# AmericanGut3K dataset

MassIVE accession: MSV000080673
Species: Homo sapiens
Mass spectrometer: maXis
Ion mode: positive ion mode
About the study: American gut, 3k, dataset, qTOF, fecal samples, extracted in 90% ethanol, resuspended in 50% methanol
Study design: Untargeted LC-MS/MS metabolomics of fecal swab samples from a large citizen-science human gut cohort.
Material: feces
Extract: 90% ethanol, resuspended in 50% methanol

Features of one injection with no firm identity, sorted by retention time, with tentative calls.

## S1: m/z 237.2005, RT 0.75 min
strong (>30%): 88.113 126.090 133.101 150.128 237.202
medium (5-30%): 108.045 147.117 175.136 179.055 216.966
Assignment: By mass alone: 88.113 C5H14N+. Formula: undetermined. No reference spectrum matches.

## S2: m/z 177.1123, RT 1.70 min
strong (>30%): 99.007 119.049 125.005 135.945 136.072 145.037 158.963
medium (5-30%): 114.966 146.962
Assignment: Tentative composition C8H17O4+. Another ion of the same compound would help confirm this. Some main peaks are unassigned, so the spectrum may be mixed.

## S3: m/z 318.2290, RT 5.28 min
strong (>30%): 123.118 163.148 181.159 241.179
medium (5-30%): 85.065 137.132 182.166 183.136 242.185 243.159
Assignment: By mass alone: 137.132 C10H17+. Formula: undetermined. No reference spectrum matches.

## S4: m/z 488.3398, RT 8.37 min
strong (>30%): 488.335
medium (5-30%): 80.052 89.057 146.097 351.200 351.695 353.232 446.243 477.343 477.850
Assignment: By mass alone: 146.097 C10H12N+. Formula: undetermined. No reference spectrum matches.

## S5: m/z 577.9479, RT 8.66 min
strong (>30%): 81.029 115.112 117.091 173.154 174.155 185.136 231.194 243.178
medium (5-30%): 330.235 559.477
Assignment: By mass alone: 173.154 C10H21O2+. Formula: undetermined. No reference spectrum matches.

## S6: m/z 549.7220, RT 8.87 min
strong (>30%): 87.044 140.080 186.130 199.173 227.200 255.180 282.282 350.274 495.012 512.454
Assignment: By mass alone: 87.044 C4H7O2+. Formula: undetermined. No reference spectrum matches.
